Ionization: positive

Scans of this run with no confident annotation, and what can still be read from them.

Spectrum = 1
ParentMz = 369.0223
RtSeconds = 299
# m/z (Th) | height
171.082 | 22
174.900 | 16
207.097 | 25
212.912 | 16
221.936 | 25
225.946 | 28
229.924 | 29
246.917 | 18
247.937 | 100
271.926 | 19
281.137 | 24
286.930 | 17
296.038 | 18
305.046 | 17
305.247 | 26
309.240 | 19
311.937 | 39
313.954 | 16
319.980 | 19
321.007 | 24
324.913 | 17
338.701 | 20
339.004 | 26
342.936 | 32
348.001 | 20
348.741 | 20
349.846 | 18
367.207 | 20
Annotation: Likely inorganic or metal-containing ion.

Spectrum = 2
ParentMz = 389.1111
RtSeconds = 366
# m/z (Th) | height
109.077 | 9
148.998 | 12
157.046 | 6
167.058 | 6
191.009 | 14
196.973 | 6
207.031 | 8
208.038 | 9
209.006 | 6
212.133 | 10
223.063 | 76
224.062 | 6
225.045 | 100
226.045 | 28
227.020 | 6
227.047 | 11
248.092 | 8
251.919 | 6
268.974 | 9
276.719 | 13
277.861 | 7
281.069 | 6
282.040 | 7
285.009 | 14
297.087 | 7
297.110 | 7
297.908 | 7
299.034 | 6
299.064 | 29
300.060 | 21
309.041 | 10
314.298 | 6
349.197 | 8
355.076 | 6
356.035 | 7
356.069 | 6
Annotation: Tentative composition C20H16F3N2O3+.
Annotated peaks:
  m/z 225.045 C13H6FN2O+
  m/z 226.045 C14H6F2N+
  m/z 297.087 C19H12F3+ (loss of CH4N2O3)
  m/z 299.064 C13H10F3N2O3+ (loss of C7H6)
Ranked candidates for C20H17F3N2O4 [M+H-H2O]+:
  0.30 floctafenine, O=C(OCC(O)CO)c1ccccc1Nc1ccnc2c(C(F)(F)F)cccc12
  0.70 not listed

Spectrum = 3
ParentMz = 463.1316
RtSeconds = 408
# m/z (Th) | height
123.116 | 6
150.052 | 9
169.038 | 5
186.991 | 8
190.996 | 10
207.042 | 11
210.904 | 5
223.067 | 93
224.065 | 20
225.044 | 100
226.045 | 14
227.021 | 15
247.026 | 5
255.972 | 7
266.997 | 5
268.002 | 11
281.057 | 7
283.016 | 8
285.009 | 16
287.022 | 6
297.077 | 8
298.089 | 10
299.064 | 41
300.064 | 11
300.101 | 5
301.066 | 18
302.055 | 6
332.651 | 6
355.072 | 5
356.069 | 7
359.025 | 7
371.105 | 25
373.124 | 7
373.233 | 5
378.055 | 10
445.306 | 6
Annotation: Tentative composition C23H22F3N2O3S+.
Annotated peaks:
  m/z 123.116 C9H15+
  m/z 150.052 C6H7F3N+
  m/z 207.042 C12H6F3+
  m/z 297.077 C12H16F3O3S+
  m/z 300.064 C17H12F2NS+
  m/z 356.069 C20H13F3NS+
  m/z 373.124 C22H20F3S+ (loss of CH2N2O3)
  m/z 378.055 C22H11F3NS+ (loss of CH11NO3)

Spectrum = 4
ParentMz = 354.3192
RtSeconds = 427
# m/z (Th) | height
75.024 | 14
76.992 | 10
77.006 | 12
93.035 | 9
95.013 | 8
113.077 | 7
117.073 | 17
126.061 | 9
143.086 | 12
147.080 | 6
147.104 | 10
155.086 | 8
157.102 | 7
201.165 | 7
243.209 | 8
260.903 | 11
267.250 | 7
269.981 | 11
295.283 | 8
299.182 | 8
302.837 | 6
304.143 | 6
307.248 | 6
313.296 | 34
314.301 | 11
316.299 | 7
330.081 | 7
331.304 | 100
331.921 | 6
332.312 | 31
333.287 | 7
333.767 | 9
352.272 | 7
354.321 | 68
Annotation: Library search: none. Formula: undetermined. Fragments with one fitting formula: 143.086 C11H11+, 95.013 C5H3O2+.

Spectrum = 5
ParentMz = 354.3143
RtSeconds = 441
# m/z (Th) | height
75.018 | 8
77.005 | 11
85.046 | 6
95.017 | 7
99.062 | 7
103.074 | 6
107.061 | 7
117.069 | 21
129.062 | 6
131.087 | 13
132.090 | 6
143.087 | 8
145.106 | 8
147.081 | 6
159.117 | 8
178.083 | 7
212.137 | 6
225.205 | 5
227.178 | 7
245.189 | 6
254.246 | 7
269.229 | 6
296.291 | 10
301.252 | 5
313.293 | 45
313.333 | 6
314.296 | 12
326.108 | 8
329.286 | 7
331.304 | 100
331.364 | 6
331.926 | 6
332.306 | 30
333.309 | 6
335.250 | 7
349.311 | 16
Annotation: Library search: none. Formula: undetermined. Fragments with one fitting formula: 159.117 C12H15+, 117.069 C9H9+, 107.061 C6H7N2+.

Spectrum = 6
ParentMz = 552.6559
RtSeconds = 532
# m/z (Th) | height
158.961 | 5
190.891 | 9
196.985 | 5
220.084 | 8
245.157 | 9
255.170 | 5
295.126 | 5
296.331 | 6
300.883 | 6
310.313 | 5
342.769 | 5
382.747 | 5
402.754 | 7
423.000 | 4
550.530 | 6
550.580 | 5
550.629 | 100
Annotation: Likely inorganic or metal-containing ion.

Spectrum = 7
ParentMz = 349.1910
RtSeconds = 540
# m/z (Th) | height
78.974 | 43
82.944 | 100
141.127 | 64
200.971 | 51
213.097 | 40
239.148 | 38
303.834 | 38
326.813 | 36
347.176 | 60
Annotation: Tentative composition C22H25N2O2+.

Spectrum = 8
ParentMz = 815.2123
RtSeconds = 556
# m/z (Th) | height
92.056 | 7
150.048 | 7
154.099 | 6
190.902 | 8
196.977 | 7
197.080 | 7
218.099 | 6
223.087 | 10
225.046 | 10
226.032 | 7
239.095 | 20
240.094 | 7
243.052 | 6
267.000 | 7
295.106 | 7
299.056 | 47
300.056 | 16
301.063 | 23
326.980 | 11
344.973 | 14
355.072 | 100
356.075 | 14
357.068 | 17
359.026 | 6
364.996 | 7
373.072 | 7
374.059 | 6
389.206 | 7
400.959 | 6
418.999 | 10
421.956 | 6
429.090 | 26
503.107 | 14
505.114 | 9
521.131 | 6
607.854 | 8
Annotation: Likely siloxane background ion. A better scan would help confirm this.

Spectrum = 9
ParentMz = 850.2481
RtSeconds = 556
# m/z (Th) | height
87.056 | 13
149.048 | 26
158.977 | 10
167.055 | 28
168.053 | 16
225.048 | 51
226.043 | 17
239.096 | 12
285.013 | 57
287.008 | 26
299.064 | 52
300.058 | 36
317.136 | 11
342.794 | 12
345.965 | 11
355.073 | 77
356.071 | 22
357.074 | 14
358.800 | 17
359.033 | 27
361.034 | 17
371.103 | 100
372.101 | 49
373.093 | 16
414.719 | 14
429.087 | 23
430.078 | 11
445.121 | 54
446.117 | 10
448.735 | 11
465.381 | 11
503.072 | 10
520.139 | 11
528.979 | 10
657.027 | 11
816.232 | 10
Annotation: Likely siloxane background ion. A better scan would help confirm this.

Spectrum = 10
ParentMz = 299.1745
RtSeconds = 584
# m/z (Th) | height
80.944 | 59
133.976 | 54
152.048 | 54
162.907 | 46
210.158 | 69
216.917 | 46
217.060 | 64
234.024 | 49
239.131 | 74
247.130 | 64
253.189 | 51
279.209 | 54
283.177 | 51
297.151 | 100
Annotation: Tentative composition C16H24N2NaO2+. A better scan would help confirm this.
